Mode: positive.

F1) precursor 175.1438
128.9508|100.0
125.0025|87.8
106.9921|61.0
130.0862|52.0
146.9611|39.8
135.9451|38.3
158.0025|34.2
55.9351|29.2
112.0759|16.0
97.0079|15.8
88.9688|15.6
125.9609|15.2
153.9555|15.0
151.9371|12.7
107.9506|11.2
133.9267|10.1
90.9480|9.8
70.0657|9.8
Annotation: Tentative composition C8H19N2O2+. Some main peaks are unassigned, so the spectrum may be mixed. Observed at 0.4 min.

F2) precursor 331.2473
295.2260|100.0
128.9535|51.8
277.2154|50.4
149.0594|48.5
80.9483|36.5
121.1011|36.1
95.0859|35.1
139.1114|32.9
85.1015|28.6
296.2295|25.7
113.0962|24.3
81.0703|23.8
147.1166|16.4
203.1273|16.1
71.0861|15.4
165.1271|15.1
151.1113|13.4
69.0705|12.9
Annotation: Ion C18H35O5+, likely [M+H]+ of C18H34O5; structure open. Confidence 0.97. Observed at 4.1 min.
Assigned peaks: m/z 69.0705 C5H9+; m/z 71.0861 C5H11+; m/z 81.0703 C6H9+; m/z 85.1015 C6H13+; m/z 95.0859 C7H11+; m/z 113.0962 C7H13O+; m/z 121.1011 C9H13+; m/z 139.1114 C9H15O+ (C9H20O4 lost); m/z 147.1166 C11H15+ (C7H20O5 lost); m/z 149.0594 C9H9O2+ (C9H26O3 lost); m/z 151.1113 C10H15O+ (C8H20O4 lost); m/z 165.1271 C11H17O+ (C7H18O4 lost); m/z 203.1273 C10H19O4+ (C8H16O lost)

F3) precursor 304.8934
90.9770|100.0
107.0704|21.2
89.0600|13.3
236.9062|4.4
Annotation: Reads as inorganic or metal-containing ion. A better scan would help confirm this. Confidence 0.78. Observed at 6.3 min.

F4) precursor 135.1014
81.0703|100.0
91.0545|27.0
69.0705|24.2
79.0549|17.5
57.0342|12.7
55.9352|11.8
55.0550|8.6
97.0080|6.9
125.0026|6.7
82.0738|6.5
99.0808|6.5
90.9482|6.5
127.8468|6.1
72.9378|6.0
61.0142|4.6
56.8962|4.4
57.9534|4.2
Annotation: Ion C6H15O3+, likely [M+H]+ of C6H14O3; structure open. A better scan would help confirm this. Confidence 0.92. Observed at 0.4 min.
Ranked candidates for C6H14O3 [M+H]+: Trimethylolpropane, CCC(CO)(CO)CO (25%); 1,2,6-Hexanetriol, OCCCCC(O)CO (7%); 2-methylpentane-1,2,4-triol, CC(O)CC(C)(O)CO (4%); something else (64%)
Assigned peaks: m/z 55.0550 C4H7+ (C2H8O3 lost); m/z 57.0342 C3H5O+ (C3H10O2 lost); m/z 69.0705 C5H9+ (CH6O3 lost); m/z 81.0703 C6H9+ (3 H2O lost); m/z 99.0808 C6H11O+ (2 H2O lost)

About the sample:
Acquired on: Q Exactive
Run type: blank
Title: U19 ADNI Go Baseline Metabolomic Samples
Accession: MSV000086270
